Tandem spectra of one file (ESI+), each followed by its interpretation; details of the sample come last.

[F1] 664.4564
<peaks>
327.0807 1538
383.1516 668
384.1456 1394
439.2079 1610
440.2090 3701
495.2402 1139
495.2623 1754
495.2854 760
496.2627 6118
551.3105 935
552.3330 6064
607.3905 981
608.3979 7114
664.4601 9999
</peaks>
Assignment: Composition C42H64O4P+; not identified further. What was isolated is the M+1 isotope of that ion. Elutes at 36.9 min.

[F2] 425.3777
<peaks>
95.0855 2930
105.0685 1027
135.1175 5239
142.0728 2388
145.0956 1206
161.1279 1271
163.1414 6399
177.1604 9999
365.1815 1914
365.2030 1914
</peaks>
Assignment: Fragments with one fitting formula: 135.1175 C10H15+, 95.0855 C7H11+. Elutes at 36.9 min.

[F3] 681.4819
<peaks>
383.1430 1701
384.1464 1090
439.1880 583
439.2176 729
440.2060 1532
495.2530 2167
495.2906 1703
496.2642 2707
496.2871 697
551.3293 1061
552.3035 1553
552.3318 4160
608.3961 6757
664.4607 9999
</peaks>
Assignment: Best ion formula, uncertain: C42H67NO4P+. What was isolated is the M+1 isotope of that ion. Elutes at 37.0 min.

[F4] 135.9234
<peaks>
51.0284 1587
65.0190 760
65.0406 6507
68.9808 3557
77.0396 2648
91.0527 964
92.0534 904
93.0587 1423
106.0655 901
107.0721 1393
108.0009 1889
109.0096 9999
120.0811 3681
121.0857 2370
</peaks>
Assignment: No annotation. Elutes at 37.0 min.

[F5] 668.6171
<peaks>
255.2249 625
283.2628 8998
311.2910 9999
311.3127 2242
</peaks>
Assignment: Composition C41H82NO5+; not identified further. Elutes at 37.1 min.

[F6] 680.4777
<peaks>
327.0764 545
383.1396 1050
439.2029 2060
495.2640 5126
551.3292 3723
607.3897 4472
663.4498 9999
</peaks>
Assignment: Composition C42H67NO4P+; not identified further. Likely class: Organic phosphoric acids and derivatives. Elutes at 37.1 min.
Assigned peaks: 607.3897 = C38H56O4P+; 551.3292 = C34H48O4P+; 495.2640 = C30H40O4P+; 439.2029 = C26H32O4P+; 383.1396 = C22H24O4P+

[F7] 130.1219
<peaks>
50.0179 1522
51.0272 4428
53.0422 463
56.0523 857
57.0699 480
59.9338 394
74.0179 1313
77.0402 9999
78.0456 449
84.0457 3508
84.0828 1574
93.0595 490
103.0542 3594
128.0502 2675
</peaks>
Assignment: Best ion formula, uncertain: C7H16NO+. The call may need more than this one scan. Some main peaks are unassigned, so the spectrum may be mixed. Elutes at 37.3 min.

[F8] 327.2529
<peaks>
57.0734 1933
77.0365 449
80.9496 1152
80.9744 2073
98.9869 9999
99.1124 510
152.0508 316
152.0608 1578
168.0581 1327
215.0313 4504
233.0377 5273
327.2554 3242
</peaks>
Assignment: Best ion formula, uncertain: C19H35O4+. The call may need more than this one scan. Some main peaks are unassigned, so the spectrum may be mixed. Elutes at 37.3 min.

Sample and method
Source given for the study: vinegar
Acquired on: Agilent 5977B,  TripleTOF5600
Sample metadata: material: commercial vinegar
Dataset: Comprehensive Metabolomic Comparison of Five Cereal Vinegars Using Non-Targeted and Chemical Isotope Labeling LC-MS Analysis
Keywords: GC-MS, LC-MS
